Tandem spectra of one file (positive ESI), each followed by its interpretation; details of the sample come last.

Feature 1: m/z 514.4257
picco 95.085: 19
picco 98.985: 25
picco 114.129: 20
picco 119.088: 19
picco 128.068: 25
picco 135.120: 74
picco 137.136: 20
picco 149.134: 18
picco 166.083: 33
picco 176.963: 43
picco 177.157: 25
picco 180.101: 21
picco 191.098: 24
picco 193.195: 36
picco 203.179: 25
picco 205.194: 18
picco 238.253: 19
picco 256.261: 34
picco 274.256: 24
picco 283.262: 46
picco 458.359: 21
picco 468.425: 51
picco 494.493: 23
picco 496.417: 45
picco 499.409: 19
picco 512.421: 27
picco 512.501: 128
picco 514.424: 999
Tentative composition C33H56NO3+. Retention 510 s.

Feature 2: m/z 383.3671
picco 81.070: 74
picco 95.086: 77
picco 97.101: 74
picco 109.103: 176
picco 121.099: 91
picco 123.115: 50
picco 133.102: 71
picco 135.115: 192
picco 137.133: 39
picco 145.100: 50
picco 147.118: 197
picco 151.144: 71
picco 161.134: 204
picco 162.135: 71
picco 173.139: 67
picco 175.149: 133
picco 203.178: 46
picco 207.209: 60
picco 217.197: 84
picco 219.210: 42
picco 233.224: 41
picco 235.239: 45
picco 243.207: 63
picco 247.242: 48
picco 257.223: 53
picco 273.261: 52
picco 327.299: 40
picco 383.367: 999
The ion is C28H47+. This scan alone may not settle the call. Retention 562 s.

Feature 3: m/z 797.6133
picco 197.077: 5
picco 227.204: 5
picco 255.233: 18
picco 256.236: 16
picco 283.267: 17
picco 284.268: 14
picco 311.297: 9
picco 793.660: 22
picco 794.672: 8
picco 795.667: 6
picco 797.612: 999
Tentative composition C44H86NaO10+. Another ion of the same compound would help confirm this. Retention 539 s.

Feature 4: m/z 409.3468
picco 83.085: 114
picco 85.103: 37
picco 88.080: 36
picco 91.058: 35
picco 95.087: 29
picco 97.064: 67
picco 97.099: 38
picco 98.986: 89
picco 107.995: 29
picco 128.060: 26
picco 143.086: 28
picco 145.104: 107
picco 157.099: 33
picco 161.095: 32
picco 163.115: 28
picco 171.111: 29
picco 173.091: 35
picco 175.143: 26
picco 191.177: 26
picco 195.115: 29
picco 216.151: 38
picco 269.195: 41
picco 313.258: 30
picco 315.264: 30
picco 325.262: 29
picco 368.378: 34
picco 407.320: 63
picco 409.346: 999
Tentative composition C29H45O+. Another ion of the same compound would help confirm this. Retention 525 s.

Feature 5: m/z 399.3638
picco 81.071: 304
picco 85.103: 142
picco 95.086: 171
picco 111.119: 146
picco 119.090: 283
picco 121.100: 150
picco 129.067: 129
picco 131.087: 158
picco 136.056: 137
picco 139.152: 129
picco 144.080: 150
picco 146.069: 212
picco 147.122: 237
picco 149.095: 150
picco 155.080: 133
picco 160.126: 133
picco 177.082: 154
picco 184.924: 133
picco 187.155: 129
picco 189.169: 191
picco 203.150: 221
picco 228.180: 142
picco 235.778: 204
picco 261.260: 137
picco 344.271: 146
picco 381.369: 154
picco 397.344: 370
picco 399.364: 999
Small ions: 95.086 C7H11+, 81.071 C6H9+. Retention 479 s.

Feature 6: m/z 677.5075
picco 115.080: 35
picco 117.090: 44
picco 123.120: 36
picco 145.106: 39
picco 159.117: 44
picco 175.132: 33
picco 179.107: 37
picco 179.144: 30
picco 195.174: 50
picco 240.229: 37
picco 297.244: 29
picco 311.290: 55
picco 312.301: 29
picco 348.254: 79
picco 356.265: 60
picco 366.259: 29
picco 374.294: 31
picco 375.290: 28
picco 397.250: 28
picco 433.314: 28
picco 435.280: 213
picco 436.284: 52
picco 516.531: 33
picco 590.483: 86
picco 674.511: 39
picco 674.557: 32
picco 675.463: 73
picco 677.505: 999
The ion is C37H70N2NaO7+. Another ion of the same compound would help confirm this. Retention 475 s.

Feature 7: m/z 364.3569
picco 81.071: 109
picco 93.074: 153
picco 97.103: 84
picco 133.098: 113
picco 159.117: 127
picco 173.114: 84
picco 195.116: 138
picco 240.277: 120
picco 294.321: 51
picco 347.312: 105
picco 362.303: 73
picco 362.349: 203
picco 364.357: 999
Small ions: 159.117 C12H15+, 81.071 C6H9+. Retention 465 s.

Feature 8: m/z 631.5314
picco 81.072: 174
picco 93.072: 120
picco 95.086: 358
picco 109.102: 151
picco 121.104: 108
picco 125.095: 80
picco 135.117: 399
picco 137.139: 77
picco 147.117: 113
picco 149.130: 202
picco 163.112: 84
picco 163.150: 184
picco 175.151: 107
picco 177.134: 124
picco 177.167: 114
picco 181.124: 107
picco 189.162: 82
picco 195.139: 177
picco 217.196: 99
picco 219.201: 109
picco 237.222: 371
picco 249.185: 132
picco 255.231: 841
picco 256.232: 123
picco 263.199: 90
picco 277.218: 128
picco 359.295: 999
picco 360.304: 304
Tentative composition C40H71O5+. Confidence 0.89. Retention 490 s.
Annotated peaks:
- 360.304 C24H40O2+•
- 359.295 C24H39O2+
- 277.218 C18H29O2+
- 255.231 C16H31O2+
- 249.185 C16H25O2+
- 237.222 C16H29O+
- 217.196 C16H25+
- 195.139 C12H19O2+
- 163.112 C11H15O+
- 147.117 C11H15+
- 135.117 C10H15+
- 109.102 C8H13+
- 95.086 C7H11+

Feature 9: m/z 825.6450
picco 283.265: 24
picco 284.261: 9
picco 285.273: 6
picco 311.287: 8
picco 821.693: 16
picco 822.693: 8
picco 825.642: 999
Tentatively CCCCCCCCCCCCCCCC(=O)OCCOCCOCCOCCOCCOCCOCCOC(=O)CCCCCCCCCCCCCCC or a related isomer (C46H90O10, [M+Na]+). Retention 566 s.

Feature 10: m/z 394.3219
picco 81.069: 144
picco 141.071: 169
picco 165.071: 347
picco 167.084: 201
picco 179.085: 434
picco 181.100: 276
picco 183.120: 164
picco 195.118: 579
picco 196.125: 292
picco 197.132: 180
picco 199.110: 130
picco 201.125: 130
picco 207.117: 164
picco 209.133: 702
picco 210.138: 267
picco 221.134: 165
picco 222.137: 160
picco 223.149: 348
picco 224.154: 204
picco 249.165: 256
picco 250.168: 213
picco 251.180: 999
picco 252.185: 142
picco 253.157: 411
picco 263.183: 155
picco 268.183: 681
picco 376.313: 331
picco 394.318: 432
Neutral losses: H2O to 376.313. Retention 492 s.

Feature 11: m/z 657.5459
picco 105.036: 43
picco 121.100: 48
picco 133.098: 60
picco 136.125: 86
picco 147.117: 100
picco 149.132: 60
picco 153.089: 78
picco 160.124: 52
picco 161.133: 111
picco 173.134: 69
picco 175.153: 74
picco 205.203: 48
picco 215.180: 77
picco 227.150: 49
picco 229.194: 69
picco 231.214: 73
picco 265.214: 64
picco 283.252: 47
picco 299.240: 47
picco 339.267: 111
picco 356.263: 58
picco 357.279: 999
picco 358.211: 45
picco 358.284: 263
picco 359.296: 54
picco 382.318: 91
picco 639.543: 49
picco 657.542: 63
Likely formula C42H72O5 ([M+H]+, ion C42H73O5+). Likely class: Steroids and steroid derivatives. Confidence 0.83. Retention 542 s.
Annotated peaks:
- 657.542 C42H73O5+ precursor
- 359.296 C24H39O2+
- 357.279 C24H37O2+
- 339.267 C24H35O+
- 229.194 C17H25+
- 215.180 C16H23+
- 161.133 C12H17+
- 149.132 C11H17+
- 147.117 C11H15+
Ranked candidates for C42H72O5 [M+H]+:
- CCCCCCCCC=CCCCCCCCC(=O)OC1CCC2(C)C(CCC3C2CC(O)C2(C)C(C(C)CCC(=O)O)CCC32)C1, p=0.18
- CCCCCCCCC=CCCCCCCCC(=O)OC1CCC2(C)C(C1)CC(O)C1C2CCC2(C)C(C(C)CCC(=O)O)CCC12 (in silico), p=0.11
- CCCCCCCCC=CCCCCCCCC(=O)OC1CC2CC(O)CCC2(C)C2CCC3(C)C(C(C)CCC(=O)O)CCC3C12, p=0.09
- something else, p=0.62

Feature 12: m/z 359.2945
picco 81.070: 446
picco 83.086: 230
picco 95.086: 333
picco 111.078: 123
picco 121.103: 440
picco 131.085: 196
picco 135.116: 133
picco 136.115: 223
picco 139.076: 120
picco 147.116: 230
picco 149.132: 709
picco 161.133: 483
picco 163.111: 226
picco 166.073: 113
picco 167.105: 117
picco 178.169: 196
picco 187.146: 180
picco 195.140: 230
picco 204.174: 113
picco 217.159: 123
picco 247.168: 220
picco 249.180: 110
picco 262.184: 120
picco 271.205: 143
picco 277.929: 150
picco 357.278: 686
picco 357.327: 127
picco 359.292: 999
Small ions: 161.133 C12H17+, 149.132 C11H17+, 147.116 C11H15+, 135.116 C10H15+, 95.086 C7H11+, 83.086 C6H11+, 81.070 C6H9+. Retention 524 s.

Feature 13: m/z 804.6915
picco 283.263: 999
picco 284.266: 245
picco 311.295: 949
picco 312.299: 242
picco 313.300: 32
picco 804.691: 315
[M+NH4]+ of C46H90O9; probably CCCCCCCCCCCCCCCCCC(=O)OCCOCCOCCOCCOCCOCCOC(=O)CCCCCCCCCCCCCCC or a near isomer. Confidence 0.73. Retention 487 s.
Annotated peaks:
- 804.691 C46H94NO9+ precursor
- 311.295 C20H39O2+
- 283.263 C18H35O2+
Ranked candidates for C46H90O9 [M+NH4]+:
- CCCCCCCCCCCCCCCCCC(=O)OCCOCCOCCOCCOCCOCCOC(=O)CCCCCCCCCCCCCCC, p=0.73
- something else, p=0.27

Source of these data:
Organism: Homo sapiens
Mass spectrometer: maXis
Sample: extract: 90% ethanol; method: RP C18 LC-MS/MS positive, maXis qTOF; material: feces (swab extract)
Title: AMG 500 antibiotics 09222016
Tags: Fecal, American Gut, antibiotic
Accession: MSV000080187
